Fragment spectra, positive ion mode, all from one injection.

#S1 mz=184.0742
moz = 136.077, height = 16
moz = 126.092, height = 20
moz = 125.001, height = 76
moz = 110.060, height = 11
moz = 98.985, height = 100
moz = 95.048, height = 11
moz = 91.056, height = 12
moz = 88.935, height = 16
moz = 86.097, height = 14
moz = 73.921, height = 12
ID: Ion formula probably C5H15NO4P+. Likely class: Organic phosphoric acids and derivatives. Elutes at 0.4 min.

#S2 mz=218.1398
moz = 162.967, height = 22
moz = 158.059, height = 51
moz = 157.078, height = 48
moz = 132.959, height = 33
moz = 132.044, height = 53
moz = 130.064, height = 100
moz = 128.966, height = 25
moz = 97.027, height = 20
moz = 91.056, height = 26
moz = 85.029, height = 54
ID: Ion formula probably C10H20NO4+. Much of the strong signal is not assigned to this ion. Elutes at 0.4 min.

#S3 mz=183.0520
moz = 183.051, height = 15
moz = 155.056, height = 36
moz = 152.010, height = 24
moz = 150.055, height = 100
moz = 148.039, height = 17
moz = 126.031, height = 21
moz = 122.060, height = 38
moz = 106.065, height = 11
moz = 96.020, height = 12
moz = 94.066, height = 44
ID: Ion formula probably C6H7N4O3+. Elutes at 0.5 min.

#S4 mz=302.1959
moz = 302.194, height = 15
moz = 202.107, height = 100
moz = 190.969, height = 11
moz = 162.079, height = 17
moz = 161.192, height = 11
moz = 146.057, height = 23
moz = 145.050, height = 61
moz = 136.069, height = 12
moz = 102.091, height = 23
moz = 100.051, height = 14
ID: Ion C15H28NO5+, likely [M+H]+ of C15H27NO5; structure open. This scan alone may not settle the call. Elutes at 0.6 min.
Candidates for C15H27NO5 [M+H]+, with the chance of each: CC1(C)CC(O)CC(C)(C)N1CCOC(=O)CCC(=O)O 17% | CC1(C)CC(O)CC(C)(C)N1CCOC(=O)CCOC=O 14% | something else 69%

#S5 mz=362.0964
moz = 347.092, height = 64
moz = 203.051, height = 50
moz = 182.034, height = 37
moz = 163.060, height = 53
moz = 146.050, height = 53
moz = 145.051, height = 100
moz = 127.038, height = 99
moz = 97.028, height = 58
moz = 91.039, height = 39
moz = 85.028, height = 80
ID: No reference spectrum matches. Formula: undetermined. Precursor loses C6H12O6 to 182.034. Fragments with one fitting formula: 91.039 C3H7O3+. Elutes at 0.8 min.

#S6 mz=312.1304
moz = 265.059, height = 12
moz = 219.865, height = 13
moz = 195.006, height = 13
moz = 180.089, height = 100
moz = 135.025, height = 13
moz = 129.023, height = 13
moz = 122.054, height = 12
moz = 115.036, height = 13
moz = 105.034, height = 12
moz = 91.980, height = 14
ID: Tentatively N2,N2-Dimethylguanosine, CN(C)c1nc2c(ncn2C2OC(CO)C(O)C2O)c(=O)[nH]1 (C12H17N5O5, [M+H]+). This scan alone may not settle the call. Elutes at 0.8 min.
Candidates for C12H17N5O5 [M+H]+, with the chance of each: N2,N2-Dimethylguanosine, CN(C)c1nc2c(ncn2C2OC(CO)C(O)C2O)c(=O)[nH]1 53% | something else 47%

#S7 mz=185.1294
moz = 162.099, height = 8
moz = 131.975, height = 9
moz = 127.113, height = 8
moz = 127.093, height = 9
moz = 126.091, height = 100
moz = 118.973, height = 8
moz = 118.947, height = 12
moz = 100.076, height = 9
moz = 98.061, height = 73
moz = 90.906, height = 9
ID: Tentatively N-[3-(2-oxopyrrolidin-1-yl)propyl]acetamide, CC(=O)NCCCN1CCCC1=O (C9H16N2O2, [M+H]+). Elutes at 0.9 min.
Candidates for C9H16N2O2 [M+H]+, with the chance of each: N-[3-(2-oxopyrrolidin-1-yl)propyl]acetamide, CC(=O)NCCCN1CCCC1=O 67% | something else 33%

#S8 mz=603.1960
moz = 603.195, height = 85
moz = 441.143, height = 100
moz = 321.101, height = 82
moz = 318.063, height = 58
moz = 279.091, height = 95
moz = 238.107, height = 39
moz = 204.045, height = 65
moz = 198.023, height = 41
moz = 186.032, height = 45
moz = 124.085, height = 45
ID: Tentatively Cc1cc(C)nc(NS(=O)(=O)c2ccc(NC3OC(CO)C(OC4OC(CO)C(O)C(O)C4O)C(O)C3O)cc2)n1 or a related isomer (C24H34N4O12S, [M+H]+). Elutes at 1.0 min.
Candidates for C24H34N4O12S [M+H]+, with the chance of each: Cc1cc(C)nc(NS(=O)(=O)c2ccc(NC3OC(CO)C(OC4OC(CO)C(O)C(O)C4O)C(O)C3O)cc2)n1 60% | something else 40%

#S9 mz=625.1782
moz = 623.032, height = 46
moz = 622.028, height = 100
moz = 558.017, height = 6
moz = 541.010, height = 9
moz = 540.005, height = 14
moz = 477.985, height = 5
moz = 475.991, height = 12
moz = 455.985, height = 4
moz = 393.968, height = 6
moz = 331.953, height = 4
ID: Ion formula C28H33O16+; adduct and structure open. Much of the strong signal is not assigned to this ion. Elutes at 1.1 min.

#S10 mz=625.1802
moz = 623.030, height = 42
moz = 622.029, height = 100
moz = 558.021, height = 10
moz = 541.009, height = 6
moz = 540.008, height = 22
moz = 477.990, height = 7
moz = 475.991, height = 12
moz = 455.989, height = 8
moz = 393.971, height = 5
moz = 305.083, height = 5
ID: Ion formula C28H33O16+; adduct and structure open. Much of the strong signal is not assigned to this ion. Elutes at 1.4 min.

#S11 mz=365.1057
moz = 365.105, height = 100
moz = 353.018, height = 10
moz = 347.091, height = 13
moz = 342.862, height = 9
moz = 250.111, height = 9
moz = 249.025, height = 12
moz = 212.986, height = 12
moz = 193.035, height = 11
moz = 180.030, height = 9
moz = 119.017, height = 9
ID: Ion formula probably C12H22NaO11+. This scan alone may not settle the call. Elutes at 1.4 min.

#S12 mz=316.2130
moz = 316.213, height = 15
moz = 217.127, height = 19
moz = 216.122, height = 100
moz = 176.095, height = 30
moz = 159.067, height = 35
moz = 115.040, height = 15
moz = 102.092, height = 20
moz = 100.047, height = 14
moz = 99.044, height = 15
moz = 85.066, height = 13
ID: Ion C16H30NO5+, likely [M+H]+ of C16H29NO5; structure open. Elutes at 1.7 min.
Candidates for C16H29NO5 [M+H]+, with the chance of each: COC(=O)CCC(=O)OCCN1C(C)(C)CC(O)CC1(C)C 49% | C=C(CC(=O)OC)OOCCN1C(C)(C)CC(O)CC1(C)C 4% | something else 47%

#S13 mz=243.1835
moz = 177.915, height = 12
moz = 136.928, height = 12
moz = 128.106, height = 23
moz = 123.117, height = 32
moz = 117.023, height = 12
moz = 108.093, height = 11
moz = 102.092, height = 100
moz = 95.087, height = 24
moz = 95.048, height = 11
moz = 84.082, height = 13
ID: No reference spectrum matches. Formula: undetermined. Fragments with one fitting formula: 95.087 C7H11+, 84.082 C5H10N+. Elutes at 2.0 min.

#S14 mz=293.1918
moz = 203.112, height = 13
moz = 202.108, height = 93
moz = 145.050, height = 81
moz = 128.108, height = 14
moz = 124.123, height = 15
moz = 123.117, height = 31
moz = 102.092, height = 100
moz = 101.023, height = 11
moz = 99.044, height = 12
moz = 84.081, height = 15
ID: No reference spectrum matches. Formula: undetermined. Fragments with one fitting formula: 84.081 C5H10N+. Elutes at 2.8 min.

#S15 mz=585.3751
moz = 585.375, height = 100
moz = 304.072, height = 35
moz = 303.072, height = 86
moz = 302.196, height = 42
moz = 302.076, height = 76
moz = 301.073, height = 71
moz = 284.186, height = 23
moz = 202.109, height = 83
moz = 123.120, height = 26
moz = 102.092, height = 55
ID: Ion formula probably C30H53N2O9+. This scan alone may not settle the call. Elutes at 2.8 min.

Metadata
Species: Homo sapiens
Acquired on: maXis
Material: breast milk
Method: RPLC positive mode, maXis impact HD
Study: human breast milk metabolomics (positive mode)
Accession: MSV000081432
